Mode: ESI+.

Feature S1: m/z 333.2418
[149.0595,100] (C9H9O2+)
[105.0337,36] (C7H5O+)
[301.2155,32]
[255.2100,29]
[73.0653,29] (C4H9O+)
[284.2943,28]
[88.0760,27]
[135.1167,27] (C10H15+)
[95.0858,21] (C7H11+)
[121.1011,19] (C9H13+)
[107.0856,19] (C8H11+)
[333.2416,18] (C21H33O3+ (precursor))
[191.1790,15] (C14H23+)
[109.1013,15] (C8H13+)
C21H33O3+; most likely C21H32O3 as [M+H]+. No structure assigned. Confidence 0.70. Elutes at 2.9 min.
Structure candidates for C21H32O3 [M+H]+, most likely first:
- COC(=O)C1(C)CCCC2(C)C3CCC4(C(C)C)OC4C3=CCC12: 0.07
- COC(C)(C)C1=CC2=CCC3C(C)(C(=O)O)CCCC3(C)C2CC1: 0.03
- none of these: 0.90

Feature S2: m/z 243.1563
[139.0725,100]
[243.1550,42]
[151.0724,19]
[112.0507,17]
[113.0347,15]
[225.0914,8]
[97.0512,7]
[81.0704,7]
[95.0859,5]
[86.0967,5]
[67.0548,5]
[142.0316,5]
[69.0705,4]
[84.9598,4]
Tentative formulas, best first: C9H19N6O2+ (77% of fragment height). By mass alone: 112.0507 C4H6N3O+, 97.0512 C3H5N4+, 86.0967 C5H12N+. Elutes at 2.2 min.

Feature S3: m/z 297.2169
[195.1492,100] (C11H19N2O+)
[256.1902,68]
[95.0858,43] (C7H11+)
[279.2053,42]
[81.0703,40] (C6H9+)
[109.1014,39] (C8H13+)
[67.0548,37] (C5H7+)
[57.0706,34] (C4H9+)
[136.1118,33] (C9H14N+)
[69.0705,32] (C5H9+)
[178.1224,32] (C11H16NO+)
[182.1171,30] (C10H16NO2+)
[238.1796,30]
[121.1012,29] (C9H13+)
Best ion formula, uncertain: C16H29N2O3+. Confidence 0.55. Elutes at 2.7 min.

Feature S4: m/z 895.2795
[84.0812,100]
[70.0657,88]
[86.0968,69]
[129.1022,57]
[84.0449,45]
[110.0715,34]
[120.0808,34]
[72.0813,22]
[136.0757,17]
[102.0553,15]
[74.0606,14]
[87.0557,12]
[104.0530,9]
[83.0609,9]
By mass alone: 136.0757 C8H10NO+, 129.1022 C6H13N2O+, 120.0808 C8H10N+, 110.0715 C5H8N3+, 102.0553 C4H8NO2+, 87.0557 C3H7N2O+, 86.0968 C5H12N+, 84.0812 C5H10N+, 84.0449 C4H6NO+, 83.0609 C4H7N2+, 74.0606 C3H8NO+, 72.0813 C4H10N+, 70.0657 C4H8N+. Elutes at 2.5 min.

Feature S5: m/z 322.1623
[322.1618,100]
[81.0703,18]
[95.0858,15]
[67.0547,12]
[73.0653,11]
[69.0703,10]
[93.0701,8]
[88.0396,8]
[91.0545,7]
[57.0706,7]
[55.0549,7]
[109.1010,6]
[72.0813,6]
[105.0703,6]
By mass alone: 109.1010 C8H13+, 105.0703 C8H9+, 95.0858 C7H11+, 93.0701 C7H9+, 91.0545 C7H7+, 88.0396 C3H6NO2+, 81.0703 C6H9+, 73.0653 C4H9O+, 72.0813 C4H10N+, 69.0703 C5H9+, 67.0547 C5H7+, 57.0706 C4H9+, 55.0549 C4H7+. Elutes at 2.6 min.

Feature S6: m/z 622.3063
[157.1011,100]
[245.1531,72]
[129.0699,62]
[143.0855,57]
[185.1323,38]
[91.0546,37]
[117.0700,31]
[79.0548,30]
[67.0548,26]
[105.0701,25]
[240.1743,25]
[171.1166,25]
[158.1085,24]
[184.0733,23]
Tentative formulas, best first: C28H48NO14+ (96% of fragment height). Under C28H48NO14+: fragments: 245.1531 C16H21O2+, 240.1743 C17H22N+, 185.1323 C14H17+, 171.1166 C13H15+, 157.1011 C12H13+, 143.0855 C11H11+, 129.0699 C10H9+, 117.0700 C9H9+, 105.0701 C8H9+, 91.0546 C7H7+, 79.0548 C6H7+, 67.0548 C5H7+. Elutes at 2.8 min.

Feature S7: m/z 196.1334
[154.1224,100] (C9H16NO+ (C2H2O lost))
[137.0960,77] (C9H13O+ (C2H5NO lost))
[109.0649,64] (C7H9O+ (C4H9NO lost))
[113.9638,48]
[91.0545,47] (C7H7+)
[89.0600,44]
[109.1013,40] (C8H13+ (C3H5NO2 lost))
[196.1329,32] (C11H18NO2+ (precursor))
[81.0339,31] (C5H5O+)
[95.0858,30] (C7H11+)
[81.0703,28] (C6H9+)
[70.0657,28] (C4H8N+)
[138.0660,27]
[67.0547,26] (C5H7+)
Best ion formula, uncertain: C11H18NO2+. Confidence 0.85. Elutes at 2.6 min.

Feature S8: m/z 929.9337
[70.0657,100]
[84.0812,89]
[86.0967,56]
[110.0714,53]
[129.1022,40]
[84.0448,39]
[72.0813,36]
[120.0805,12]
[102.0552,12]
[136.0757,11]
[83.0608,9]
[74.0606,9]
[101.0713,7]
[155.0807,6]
By mass alone: 136.0757 C8H10NO+, 129.1022 C6H13N2O+, 120.0805 C8H10N+, 110.0714 C5H8N3+, 102.0552 C4H8NO2+, 101.0713 C4H9N2O+, 86.0967 C5H12N+, 84.0812 C5H10N+, 84.0448 C4H6NO+, 83.0608 C4H7N2+, 74.0606 C3H8NO+, 72.0813 C4H10N+, 70.0657 C4H8N+. Elutes at 2.3 min.

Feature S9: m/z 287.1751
[105.0338,100] (C7H5O+)
[113.0598,61] (C6H9O2+)
[57.0706,46] (C4H9+)
[90.0554,29] (C3H8NO2+)
[174.1124,27]
[81.0703,25] (C6H9+)
[58.0658,23] (C3H8N+)
[71.0861,22] (C5H11+)
[156.0108,21]
[95.0861,19] (C7H11+)
[156.1017,19] (C8H14NO2+)
[83.0495,17] (C5H7O+)
[108.0444,15] (C6H6NO+)
[69.0705,14] (C5H9+)
C17H23N2O2+; most likely C17H22N2O2 as [M+H]+. No structure assigned. A better scan would help confirm this. Confidence 0.74. Elutes at 3.0 min.

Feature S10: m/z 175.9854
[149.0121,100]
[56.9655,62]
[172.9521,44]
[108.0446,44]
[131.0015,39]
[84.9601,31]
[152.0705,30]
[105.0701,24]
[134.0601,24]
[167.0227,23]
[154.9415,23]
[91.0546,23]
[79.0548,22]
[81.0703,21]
Not annotated. Elutes at 0.4 min.

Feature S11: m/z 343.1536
[105.0337,100] (C7H5O+)
[163.0751,79] (C10H11O2+)
[341.3042,16]
[57.0705,9] (C4H9+)
[164.0785,8]
[106.0370,8]
[184.0731,7]
[71.0861,5] (C5H11+)
[95.0494,4] (C6H7O+)
[95.0858,3]
[264.2680,3]
Tentatively Di(propylene glycol) dibenzoate, CC(COCC(C)OC(=O)c1ccccc1)OC(=O)c1ccccc1 (C20H22O5, [M+H]+). Confidence 0.58. Elutes at 3.0 min.
Structure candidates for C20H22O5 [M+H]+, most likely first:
- Di(propylene glycol) dibenzoate, CC(COCC(C)OC(=O)c1ccccc1)OC(=O)c1ccccc1: 0.58
- 2-(2-benzoyloxypropoxy)propyl benzoate, CC(COC(=O)c1ccccc1)OCC(C)OC(=O)c1ccccc1: 0.11
- 3-(3-benzoyloxypropoxy)propyl benzoate, O=C(OCCCOCCCOC(=O)c1ccccc1)c1ccccc1: 0.10
- 2-(1-benzoyloxypropan-2-yloxy)propyl benzoate, CC(COC(=O)c1ccccc1)OC(C)COC(=O)c1ccccc1: 0.09
- none of these: 0.12

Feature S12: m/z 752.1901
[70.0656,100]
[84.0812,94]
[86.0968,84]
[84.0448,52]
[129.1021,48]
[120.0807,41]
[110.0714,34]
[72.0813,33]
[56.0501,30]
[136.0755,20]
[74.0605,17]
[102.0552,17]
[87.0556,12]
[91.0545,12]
By mass alone: 120.0807 C8H10N+, 110.0714 C5H8N3+, 102.0552 C4H8NO2+, 91.0545 C7H7+, 87.0556 C3H7N2O+, 86.0968 C5H12N+, 84.0812 C5H10N+, 84.0448 C4H6NO+, 74.0605 C3H8NO+, 72.0813 C4H10N+, 70.0656 C4H8N+, 56.0501 C3H6N+. Elutes at 2.5 min.

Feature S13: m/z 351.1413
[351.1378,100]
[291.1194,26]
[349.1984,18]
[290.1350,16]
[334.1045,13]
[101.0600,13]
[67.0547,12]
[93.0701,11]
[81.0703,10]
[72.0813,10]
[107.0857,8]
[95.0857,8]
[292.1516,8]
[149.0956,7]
By mass alone: 107.0857 C8H11+, 101.0600 C5H9O2+, 95.0857 C7H11+, 93.0701 C7H9+, 81.0703 C6H9+, 72.0813 C4H10N+, 67.0547 C5H7+. Elutes at 2.6 min.

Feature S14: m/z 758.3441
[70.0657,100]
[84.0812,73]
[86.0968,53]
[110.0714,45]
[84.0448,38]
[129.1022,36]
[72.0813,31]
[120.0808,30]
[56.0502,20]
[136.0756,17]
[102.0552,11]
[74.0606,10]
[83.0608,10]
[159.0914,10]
By mass alone: 159.0914 C10H11N2+, 136.0756 C8H10NO+, 129.1022 C6H13N2O+, 120.0808 C8H10N+, 110.0714 C5H8N3+, 102.0552 C4H8NO2+, 86.0968 C5H12N+, 84.0812 C5H10N+, 84.0448 C4H6NO+, 83.0608 C4H7N2+, 74.0606 C3H8NO+, 72.0813 C4H10N+, 70.0657 C4H8N+, 56.0502 C3H6N+. Elutes at 2.4 min.

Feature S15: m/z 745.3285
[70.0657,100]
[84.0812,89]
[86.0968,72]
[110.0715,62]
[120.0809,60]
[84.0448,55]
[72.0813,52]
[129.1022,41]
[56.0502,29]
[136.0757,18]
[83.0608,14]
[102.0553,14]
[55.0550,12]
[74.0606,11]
By mass alone: 136.0757 C8H10NO+, 129.1022 C6H13N2O+, 120.0809 C8H10N+, 110.0715 C5H8N3+, 102.0553 C4H8NO2+, 86.0968 C5H12N+, 84.0812 C5H10N+, 84.0448 C4H6NO+, 83.0608 C4H7N2+, 74.0606 C3H8NO+, 72.0813 C4H10N+, 70.0657 C4H8N+, 56.0502 C3H6N+, 55.0550 C4H7+. Elutes at 2.4 min.

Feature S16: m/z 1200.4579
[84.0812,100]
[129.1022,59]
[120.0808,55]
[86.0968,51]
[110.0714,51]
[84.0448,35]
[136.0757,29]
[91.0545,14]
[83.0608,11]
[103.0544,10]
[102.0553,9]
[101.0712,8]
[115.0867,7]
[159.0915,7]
By mass alone: 159.0915 C10H11N2+, 136.0757 C8H10NO+, 129.1022 C6H13N2O+, 120.0808 C8H10N+, 115.0867 C5H11N2O+, 110.0714 C5H8N3+, 103.0544 C8H7+, 102.0553 C4H8NO2+, 101.0712 C4H9N2O+, 91.0545 C7H7+, 86.0968 C5H12N+, 84.0812 C5H10N+, 84.0448 C4H6NO+, 83.0608 C4H7N2+. Elutes at 2.5 min.

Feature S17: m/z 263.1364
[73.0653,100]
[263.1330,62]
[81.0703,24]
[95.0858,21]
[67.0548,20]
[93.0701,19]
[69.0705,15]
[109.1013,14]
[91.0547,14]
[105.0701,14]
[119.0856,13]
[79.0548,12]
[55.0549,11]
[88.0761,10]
By mass alone: 119.0856 C9H11+, 109.1013 C8H13+, 105.0701 C8H9+, 95.0858 C7H11+, 93.0701 C7H9+, 91.0547 C7H7+, 88.0761 C4H10NO+, 81.0703 C6H9+, 79.0548 C6H7+, 73.0653 C4H9O+, 69.0705 C5H9+, 67.0548 C5H7+, 55.0549 C4H7+. Elutes at 2.6 min.

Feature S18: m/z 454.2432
[214.1587,100] (C15H20N+)
[131.0855,75] (C10H11+)
[117.0700,42] (C9H9+)
[169.0258,38]
[112.9999,31]
[313.2732,28]
[282.2785,26]
[144.0806,25]
[132.0940,23] (C10H12+•)
[91.0545,22] (C7H7+)
[57.0706,18] (C4H9+)
[232.1693,17] (C15H22NO+)
[83.0495,15] (C5H7O+)
[105.0702,15] (C8H9+)
Best ion formula, uncertain: C23H36NO8+. Confidence 0.55. Elutes at 2.8 min.

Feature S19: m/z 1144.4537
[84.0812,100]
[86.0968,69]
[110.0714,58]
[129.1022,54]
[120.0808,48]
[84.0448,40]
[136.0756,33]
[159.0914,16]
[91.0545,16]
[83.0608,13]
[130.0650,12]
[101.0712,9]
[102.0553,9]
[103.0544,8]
By mass alone: 159.0914 C10H11N2+, 136.0756 C8H10NO+, 130.0650 C9H8N+, 129.1022 C6H13N2O+, 120.0808 C8H10N+, 110.0714 C5H8N3+, 103.0544 C8H7+, 102.0553 C4H8NO2+, 101.0712 C4H9N2O+, 91.0545 C7H7+, 86.0968 C5H12N+, 84.0812 C5H10N+, 84.0448 C4H6NO+, 83.0608 C4H7N2+. Elutes at 2.5 min.

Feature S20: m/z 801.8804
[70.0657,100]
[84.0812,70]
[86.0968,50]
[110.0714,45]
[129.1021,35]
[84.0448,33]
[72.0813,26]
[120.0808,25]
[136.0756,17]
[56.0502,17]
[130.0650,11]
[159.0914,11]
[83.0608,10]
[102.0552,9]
By mass alone: 159.0914 C10H11N2+, 130.0650 C9H8N+, 129.1021 C6H13N2O+, 120.0808 C8H10N+, 110.0714 C5H8N3+, 102.0552 C4H8NO2+, 86.0968 C5H12N+, 84.0812 C5H10N+, 84.0448 C4H6NO+, 83.0608 C4H7N2+, 72.0813 C4H10N+, 70.0657 C4H8N+, 56.0502 C3H6N+. Elutes at 2.5 min.

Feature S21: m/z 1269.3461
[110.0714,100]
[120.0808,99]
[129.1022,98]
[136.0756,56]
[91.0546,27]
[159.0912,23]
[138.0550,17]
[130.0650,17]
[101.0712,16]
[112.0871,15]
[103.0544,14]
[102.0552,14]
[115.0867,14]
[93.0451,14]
By mass alone: 138.0550 C7H8NO2+, 136.0756 C8H10NO+, 130.0650 C9H8N+, 129.1022 C6H13N2O+, 120.0808 C8H10N+, 115.0867 C5H11N2O+, 112.0871 C5H10N3+, 110.0714 C5H8N3+, 103.0544 C8H7+, 102.0552 C4H8NO2+, 101.0712 C4H9N2O+, 93.0451 C5H5N2+, 91.0546 C7H7+. Elutes at 2.5 min.

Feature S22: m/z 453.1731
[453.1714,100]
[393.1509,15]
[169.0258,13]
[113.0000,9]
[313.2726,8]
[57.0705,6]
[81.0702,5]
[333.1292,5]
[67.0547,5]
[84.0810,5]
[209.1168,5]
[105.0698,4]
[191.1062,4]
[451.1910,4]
By mass alone: 105.0698 C8H9+, 84.0810 C5H10N+, 81.0702 C6H9+, 67.0547 C5H7+, 57.0705 C4H9+. Elutes at 2.6 min.

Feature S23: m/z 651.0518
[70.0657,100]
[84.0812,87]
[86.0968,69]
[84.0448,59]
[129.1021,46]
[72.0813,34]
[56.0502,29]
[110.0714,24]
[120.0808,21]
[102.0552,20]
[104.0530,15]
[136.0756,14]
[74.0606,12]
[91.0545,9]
By mass alone: 136.0756 C8H10NO+, 129.1021 C6H13N2O+, 120.0808 C8H10N+, 110.0714 C5H8N3+, 102.0552 C4H8NO2+, 91.0545 C7H7+, 86.0968 C5H12N+, 84.0812 C5H10N+, 84.0448 C4H6NO+, 74.0606 C3H8NO+, 72.0813 C4H10N+, 70.0657 C4H8N+, 56.0502 C3H6N+. Elutes at 2.6 min.

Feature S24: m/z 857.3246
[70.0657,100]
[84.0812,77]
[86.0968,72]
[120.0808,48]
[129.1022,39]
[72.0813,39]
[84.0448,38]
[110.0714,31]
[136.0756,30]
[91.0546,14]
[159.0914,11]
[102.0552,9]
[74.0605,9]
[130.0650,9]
By mass alone: 159.0914 C10H11N2+, 136.0756 C8H10NO+, 130.0650 C9H8N+, 129.1022 C6H13N2O+, 120.0808 C8H10N+, 110.0714 C5H8N3+, 102.0552 C4H8NO2+, 91.0546 C7H7+, 86.0968 C5H12N+, 84.0812 C5H10N+, 84.0448 C4H6NO+, 74.0605 C3H8NO+, 72.0813 C4H10N+, 70.0657 C4H8N+. Elutes at 2.6 min.

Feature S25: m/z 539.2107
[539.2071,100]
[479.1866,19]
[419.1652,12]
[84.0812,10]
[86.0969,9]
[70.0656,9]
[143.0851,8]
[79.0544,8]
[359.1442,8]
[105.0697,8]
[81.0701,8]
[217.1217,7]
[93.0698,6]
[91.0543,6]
By mass alone: 105.0697 C8H9+, 93.0698 C7H9+, 91.0543 C7H7+, 86.0969 C5H12N+, 84.0812 C5H10N+, 81.0701 C6H9+, 79.0544 C6H7+, 70.0656 C4H8N+. Elutes at 2.7 min.

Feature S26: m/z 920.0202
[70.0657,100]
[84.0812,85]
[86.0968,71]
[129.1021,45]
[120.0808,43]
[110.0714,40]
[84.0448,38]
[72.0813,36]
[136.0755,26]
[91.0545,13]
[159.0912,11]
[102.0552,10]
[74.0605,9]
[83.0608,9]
By mass alone: 129.1021 C6H13N2O+, 120.0808 C8H10N+, 110.0714 C5H8N3+, 102.0552 C4H8NO2+, 91.0545 C7H7+, 86.0968 C5H12N+, 84.0812 C5H10N+, 84.0448 C4H6NO+, 83.0608 C4H7N2+, 74.0605 C3H8NO+, 72.0813 C4H10N+, 70.0657 C4H8N+. Elutes at 2.6 min.

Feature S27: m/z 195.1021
[154.1224,100]
[109.0649,58] (C7H9O+ (C4H6O2 lost))
[137.0960,55] (C9H13O+ (C2H2O2 lost))
[109.1013,21] (C8H13+ (C3H2O3 lost))
[135.0440,12] (C8H7O2+ (C3H8O lost))
[136.1119,11]
[60.0450,8]
[125.0597,7] (C7H9O2+ (C4H6O lost))
[67.0548,6] (C5H7+)
[155.1258,6]
[81.0703,5] (C6H9+)
[119.0856,4] (C9H11+ (C2H4O3 lost))
[113.9638,4]
[89.0600,4]
Best ion formula, uncertain: C11H15O3+. May be an in-source fragment. Confidence 0.66. Elutes at 2.4 min.

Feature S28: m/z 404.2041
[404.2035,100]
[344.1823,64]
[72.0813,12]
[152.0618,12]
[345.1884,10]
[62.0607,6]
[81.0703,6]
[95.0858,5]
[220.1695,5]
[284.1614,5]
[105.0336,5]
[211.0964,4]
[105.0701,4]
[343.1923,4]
C20H31NNaO6+; most likely C20H31NO6 as [M+Na]+. No structure assigned. Elutes at 2.8 min.

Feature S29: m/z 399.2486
[322.2004,100]
[220.1693,68] (C14H22NO+)
[184.0730,29] (C9H12O4+•)
[178.1588,25] (C12H20N+)
[262.1796,20] (C16H24NO2+)
[95.0859,19] (C7H11+)
[139.0752,19] (C8H11O2+)
[323.2043,18]
[86.0968,16] (C5H12N+)
[280.1903,14] (C16H26NO3+)
[108.0810,13] (C7H10N+)
[97.0651,13] (C6H9O+)
[119.0857,12] (C9H11+)
[264.2679,10]
Best ion formula, uncertain: C20H35N2O6+. Confidence 0.69. Elutes at 2.8 min.

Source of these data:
Instrument: Q Exactive Plus
Method: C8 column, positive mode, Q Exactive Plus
Run type: blank
Dataset: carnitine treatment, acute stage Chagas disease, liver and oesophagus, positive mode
